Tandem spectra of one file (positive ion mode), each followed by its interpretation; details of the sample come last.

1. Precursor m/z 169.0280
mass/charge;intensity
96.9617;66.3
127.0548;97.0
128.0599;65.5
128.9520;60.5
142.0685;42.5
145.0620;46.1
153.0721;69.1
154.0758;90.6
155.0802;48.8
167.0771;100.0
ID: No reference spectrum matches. No formula scored well. It comes off at 313 s.

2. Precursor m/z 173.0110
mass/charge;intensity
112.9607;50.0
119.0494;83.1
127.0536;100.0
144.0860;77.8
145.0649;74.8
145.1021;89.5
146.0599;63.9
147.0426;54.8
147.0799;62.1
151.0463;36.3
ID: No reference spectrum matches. No formula scored well. It comes off at 212 s.

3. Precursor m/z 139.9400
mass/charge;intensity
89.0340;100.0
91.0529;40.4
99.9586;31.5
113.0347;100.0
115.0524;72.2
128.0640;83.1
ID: Reads as inorganic or metal-containing ion. This scan alone may not settle the call. It comes off at 316 s.

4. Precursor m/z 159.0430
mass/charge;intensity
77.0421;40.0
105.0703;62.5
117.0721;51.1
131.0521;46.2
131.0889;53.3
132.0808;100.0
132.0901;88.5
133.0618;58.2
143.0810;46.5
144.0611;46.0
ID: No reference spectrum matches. No formula scored well. It comes off at 246 s.

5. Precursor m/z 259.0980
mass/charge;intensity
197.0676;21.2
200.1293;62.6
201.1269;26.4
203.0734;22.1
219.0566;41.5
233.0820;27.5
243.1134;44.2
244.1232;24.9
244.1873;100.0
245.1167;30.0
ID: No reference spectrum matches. No formula scored well. It comes off at 225 s.

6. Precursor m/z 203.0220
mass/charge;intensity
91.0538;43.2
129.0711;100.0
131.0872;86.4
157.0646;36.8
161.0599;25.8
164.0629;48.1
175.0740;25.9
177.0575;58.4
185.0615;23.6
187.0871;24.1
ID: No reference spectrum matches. No formula scored well. It comes off at 210 s.

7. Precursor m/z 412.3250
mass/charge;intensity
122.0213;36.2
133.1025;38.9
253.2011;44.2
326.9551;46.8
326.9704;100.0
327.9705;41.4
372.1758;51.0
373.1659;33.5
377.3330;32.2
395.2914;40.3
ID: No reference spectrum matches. No formula scored well. It comes off at 334 s.

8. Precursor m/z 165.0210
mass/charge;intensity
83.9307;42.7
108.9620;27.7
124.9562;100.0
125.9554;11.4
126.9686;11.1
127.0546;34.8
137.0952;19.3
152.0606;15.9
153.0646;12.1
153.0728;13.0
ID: Reads as inorganic or metal-containing ion. It comes off at 336 s.

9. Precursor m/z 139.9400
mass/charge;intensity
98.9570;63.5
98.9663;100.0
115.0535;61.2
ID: Reads as inorganic or metal-containing ion. This scan alone may not settle the call. It comes off at 316 s.

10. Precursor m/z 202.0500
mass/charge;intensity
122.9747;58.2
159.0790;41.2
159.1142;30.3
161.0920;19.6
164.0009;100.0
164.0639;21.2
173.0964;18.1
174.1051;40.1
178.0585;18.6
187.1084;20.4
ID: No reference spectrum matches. No formula scored well. It comes off at 328 s.

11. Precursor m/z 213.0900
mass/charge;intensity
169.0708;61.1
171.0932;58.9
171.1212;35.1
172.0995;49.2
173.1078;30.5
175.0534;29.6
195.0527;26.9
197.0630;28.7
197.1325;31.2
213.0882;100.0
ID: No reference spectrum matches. No formula scored well. It comes off at 258 s.

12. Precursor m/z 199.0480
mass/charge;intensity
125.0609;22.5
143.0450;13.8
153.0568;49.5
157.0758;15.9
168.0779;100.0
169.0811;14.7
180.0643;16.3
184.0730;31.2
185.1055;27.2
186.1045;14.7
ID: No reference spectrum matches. No formula scored well. Small ions: 143.0450 C5H7N2O3+. It comes off at 218 s.

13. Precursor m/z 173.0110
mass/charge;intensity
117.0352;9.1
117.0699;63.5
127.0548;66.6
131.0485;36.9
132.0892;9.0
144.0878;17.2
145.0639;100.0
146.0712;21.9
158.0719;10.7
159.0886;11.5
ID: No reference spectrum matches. No formula scored well. It comes off at 211 s.

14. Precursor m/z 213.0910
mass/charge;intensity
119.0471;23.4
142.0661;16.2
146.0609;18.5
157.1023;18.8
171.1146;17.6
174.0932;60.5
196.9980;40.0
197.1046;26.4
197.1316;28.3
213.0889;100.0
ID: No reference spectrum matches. No formula scored well. Small ions: 142.0661 C10H8N+. It comes off at 225 s.

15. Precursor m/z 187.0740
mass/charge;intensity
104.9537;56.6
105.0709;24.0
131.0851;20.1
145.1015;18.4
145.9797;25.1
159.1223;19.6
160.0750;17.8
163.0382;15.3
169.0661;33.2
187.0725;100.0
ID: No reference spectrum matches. No formula scored well. Small ions: 131.0851 C10H11+, 105.0709 C8H9+. It comes off at 259 s.

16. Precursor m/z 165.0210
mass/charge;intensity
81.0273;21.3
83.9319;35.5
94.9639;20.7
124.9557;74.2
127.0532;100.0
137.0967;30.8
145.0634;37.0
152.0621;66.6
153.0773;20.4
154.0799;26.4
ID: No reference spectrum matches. No formula scored well. It comes off at 259 s.

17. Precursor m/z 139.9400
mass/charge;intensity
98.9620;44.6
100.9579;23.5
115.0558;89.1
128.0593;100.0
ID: Reads as inorganic or metal-containing ion. This scan alone may not settle the call. It comes off at 315 s.

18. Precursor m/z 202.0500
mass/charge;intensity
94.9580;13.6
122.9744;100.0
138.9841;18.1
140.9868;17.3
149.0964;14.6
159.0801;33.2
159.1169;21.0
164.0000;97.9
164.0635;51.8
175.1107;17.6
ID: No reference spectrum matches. No formula scored well. It comes off at 329 s.

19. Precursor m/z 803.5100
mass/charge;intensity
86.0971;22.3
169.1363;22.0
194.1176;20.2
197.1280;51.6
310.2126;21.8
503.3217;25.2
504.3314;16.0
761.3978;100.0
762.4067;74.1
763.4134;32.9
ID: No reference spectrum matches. No formula scored well. Small ions: 86.0971 C5H12N+. It comes off at 251 s.

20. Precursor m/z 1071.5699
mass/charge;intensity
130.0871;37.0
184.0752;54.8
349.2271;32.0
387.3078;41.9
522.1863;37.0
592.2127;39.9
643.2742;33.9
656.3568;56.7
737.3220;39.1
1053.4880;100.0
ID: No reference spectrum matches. No formula scored well. Small ions: 130.0871 C6H12NO2+. It comes off at 324 s.

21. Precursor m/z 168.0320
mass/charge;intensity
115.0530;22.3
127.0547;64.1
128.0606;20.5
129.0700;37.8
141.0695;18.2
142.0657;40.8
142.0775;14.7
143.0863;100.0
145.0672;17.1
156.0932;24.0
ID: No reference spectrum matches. No formula scored well. It comes off at 211 s.

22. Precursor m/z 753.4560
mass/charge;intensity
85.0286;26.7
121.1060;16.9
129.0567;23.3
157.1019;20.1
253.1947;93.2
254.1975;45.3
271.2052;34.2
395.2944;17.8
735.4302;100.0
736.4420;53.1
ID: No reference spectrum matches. No formula scored well. Small ions: 157.1019 C12H13+, 85.0286 C4H5O2+. It comes off at 262 s.

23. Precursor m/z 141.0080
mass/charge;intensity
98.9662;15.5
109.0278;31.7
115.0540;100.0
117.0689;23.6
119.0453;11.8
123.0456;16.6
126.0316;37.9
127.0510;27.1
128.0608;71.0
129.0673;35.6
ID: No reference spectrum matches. No formula scored well. It comes off at 219 s.

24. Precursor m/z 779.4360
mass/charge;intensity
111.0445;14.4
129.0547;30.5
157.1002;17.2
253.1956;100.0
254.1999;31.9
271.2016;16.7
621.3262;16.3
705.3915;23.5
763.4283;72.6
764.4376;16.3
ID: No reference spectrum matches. No formula scored well. Small ions: 111.0445 C6H7O2+. It comes off at 265 s.

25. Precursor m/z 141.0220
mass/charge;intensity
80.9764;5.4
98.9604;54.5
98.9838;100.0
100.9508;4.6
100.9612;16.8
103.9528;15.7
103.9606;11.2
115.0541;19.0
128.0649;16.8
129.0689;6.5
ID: Reads as inorganic or metal-containing ion. It comes off at 308 s.

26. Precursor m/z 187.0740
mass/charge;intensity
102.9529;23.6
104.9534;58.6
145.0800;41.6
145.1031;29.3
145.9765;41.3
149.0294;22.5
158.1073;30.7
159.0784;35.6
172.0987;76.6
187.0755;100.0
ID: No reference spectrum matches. No formula scored well. Mass differences fit CO to 159.0784. It comes off at 258 s.

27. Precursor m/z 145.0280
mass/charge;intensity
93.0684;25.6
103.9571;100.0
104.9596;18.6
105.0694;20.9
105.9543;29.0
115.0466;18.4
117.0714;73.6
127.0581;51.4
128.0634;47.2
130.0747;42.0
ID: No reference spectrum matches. No formula scored well. It comes off at 259 s.

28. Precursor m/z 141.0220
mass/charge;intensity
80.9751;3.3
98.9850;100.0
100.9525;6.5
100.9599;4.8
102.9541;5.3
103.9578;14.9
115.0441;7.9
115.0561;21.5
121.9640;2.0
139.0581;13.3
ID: Reads as inorganic or metal-containing ion. It comes off at 309 s.

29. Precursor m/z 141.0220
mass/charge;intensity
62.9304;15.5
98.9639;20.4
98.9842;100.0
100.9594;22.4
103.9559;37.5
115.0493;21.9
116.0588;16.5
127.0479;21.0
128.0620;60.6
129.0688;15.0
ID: Reads as inorganic or metal-containing ion. This scan alone may not settle the call. It comes off at 308 s.

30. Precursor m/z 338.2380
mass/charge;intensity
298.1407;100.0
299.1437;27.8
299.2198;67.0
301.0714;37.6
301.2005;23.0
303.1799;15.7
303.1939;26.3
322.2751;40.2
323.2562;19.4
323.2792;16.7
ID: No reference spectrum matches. No formula scored well. It comes off at 305 s.

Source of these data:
Organism: Lecanicillium psalliotae
Acquired on: Xevo TQ MS
Sample metadata: strain: H35; medium: oats
Study: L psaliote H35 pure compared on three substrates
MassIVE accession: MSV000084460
